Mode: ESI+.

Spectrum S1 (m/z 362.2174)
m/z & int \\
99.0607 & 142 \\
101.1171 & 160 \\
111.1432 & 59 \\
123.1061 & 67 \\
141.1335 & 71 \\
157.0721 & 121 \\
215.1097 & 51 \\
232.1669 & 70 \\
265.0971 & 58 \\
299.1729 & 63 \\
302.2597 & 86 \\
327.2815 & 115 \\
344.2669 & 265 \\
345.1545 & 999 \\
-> Ion formula probably C17H32NO7+. This scan alone may not settle the call. Retention time: 175 s.

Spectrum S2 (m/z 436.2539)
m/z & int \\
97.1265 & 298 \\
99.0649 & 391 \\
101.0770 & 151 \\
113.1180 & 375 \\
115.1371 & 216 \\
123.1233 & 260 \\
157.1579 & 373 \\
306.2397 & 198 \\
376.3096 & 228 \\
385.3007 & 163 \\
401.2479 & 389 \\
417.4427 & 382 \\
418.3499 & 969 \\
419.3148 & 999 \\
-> Ion formula probably C20H38NO9+. This scan alone may not settle the call. Retention time: 203 s.

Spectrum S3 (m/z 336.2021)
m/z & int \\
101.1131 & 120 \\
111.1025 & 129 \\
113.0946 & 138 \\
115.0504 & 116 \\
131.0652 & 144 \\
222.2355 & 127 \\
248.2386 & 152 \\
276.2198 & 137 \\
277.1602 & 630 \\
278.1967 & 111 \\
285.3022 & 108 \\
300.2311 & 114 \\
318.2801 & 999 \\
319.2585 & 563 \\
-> Ion formula probably C15H30NO7+. This ion alone may not settle the call. Retention time: 191 s.

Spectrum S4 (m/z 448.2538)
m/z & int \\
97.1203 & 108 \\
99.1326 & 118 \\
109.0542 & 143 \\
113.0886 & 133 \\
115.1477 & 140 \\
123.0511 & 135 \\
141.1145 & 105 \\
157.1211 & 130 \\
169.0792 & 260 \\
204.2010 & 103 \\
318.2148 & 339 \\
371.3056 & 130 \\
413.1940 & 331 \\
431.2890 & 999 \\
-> Ion formula probably C21H38NO9+. This scan alone may not settle the call. Some main peaks are unassigned, so the spectrum may be mixed. Retention time: 194 s.

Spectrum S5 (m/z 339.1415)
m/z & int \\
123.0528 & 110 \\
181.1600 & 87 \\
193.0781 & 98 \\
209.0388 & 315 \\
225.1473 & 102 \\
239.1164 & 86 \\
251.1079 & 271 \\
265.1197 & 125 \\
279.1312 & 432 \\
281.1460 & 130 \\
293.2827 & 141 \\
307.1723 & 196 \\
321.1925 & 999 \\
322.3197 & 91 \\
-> Ion formula probably C15H24NaO7+. This ion alone may not settle the call. Retention time: 173 s.

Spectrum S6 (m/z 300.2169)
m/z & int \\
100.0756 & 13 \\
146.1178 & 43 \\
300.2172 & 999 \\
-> Ion formula probably C16H30NO4+. Retention time: 201 s.
Peak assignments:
  m/z 100.0756 C5H10NO+
  m/z 146.1178 C7H16NO2+ (C9H14O2 lost)
  m/z 300.2172 precursor

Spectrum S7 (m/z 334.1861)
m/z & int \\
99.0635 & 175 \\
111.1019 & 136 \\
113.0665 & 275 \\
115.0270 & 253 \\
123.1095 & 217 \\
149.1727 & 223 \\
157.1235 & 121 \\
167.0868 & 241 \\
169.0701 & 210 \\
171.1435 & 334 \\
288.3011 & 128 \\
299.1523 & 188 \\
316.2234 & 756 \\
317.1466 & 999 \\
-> The ion is C15H28NO7+. This scan alone may not settle the call. Retention time: 190 s.

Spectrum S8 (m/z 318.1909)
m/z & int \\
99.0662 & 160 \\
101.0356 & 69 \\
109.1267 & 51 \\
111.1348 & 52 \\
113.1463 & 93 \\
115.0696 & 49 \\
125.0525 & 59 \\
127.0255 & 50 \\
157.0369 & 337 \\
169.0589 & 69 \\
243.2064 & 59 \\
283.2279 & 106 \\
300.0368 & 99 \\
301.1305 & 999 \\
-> The ion is C15H28NO6+. This scan alone may not settle the call. Some main peaks are unassigned, so the spectrum may be mixed. Retention time: 194 s.

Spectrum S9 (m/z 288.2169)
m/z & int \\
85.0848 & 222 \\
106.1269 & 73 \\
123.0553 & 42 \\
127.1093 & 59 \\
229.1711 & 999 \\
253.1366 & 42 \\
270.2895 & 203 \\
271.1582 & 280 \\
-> Ion formula probably C15H30NO4+. This scan alone may not settle the call. Retention time: 176 s.

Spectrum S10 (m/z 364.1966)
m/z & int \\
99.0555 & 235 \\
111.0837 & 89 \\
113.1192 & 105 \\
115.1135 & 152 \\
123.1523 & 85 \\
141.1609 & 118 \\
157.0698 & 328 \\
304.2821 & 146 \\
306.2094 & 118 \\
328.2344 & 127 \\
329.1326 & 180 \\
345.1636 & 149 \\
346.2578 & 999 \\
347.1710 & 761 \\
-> Losses from the precursor: NH3 to 347.1710. Small ions: 99.0555 C4H7N2O+. Retention time: 195 s.

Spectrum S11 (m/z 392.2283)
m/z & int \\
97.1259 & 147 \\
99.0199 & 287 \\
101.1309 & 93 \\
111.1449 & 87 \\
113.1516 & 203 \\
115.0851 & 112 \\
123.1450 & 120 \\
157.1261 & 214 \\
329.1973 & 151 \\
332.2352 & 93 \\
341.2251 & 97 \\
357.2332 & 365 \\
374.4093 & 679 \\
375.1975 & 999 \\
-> No annotation. Retention time: 175 s.

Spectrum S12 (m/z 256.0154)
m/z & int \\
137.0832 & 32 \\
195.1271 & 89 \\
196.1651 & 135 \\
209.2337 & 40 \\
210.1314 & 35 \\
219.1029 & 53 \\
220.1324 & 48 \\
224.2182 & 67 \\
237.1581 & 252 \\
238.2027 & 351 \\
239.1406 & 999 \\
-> Ion formula probably C9H8Cl2N5+. Some main peaks are unassigned, so the spectrum may be mixed. Retention time: 172 s.

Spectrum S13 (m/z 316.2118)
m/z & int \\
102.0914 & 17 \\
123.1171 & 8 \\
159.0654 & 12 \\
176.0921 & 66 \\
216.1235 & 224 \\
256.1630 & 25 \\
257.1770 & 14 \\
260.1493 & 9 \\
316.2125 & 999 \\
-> Ion C16H30NO5+, likely [M+H]+ of C16H29NO5; structure open. Retention time: 187 s.
Peak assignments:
  m/z 102.0914 C5H12NO+
  m/z 159.0654 C7H11O4+ (C9H19NO lost)
  m/z 176.0921 C7H14NO4+ (C9H16O lost)
  m/z 216.1235 C10H18NO4+ (C6H12O lost)
  m/z 260.1493 C12H22NO5+ (C4H8 lost)
  m/z 316.2125 precursor
Chance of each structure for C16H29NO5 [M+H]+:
  COC(=O)CCC(=O)OCCN1C(C)(C)CC(O)CC1(C)C, p=37%
  C=C(CC(=O)OC)OOCCN1C(C)(C)CC(O)CC1(C)C, p=17%
  something else, p=46%

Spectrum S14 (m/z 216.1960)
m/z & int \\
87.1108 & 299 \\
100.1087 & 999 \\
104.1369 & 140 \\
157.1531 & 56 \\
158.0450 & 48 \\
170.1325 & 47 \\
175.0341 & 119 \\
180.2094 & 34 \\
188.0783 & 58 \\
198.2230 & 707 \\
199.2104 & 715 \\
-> Ion formula probably C12H26NO2+. This scan alone may not settle the call. Retention time: 199 s.

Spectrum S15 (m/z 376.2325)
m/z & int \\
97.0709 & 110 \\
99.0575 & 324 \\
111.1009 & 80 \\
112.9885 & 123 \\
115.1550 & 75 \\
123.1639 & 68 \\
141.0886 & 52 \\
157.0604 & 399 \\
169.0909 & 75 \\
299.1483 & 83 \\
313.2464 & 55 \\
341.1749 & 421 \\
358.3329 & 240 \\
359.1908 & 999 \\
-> Ion formula probably C18H34NO7+. This scan alone may not settle the call. Retention time: 192 s.

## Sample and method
MS platform: LTQ Velos ETD
Run type: pooled QC
Method: LC-MS/MS lipidomics positive mode
Title: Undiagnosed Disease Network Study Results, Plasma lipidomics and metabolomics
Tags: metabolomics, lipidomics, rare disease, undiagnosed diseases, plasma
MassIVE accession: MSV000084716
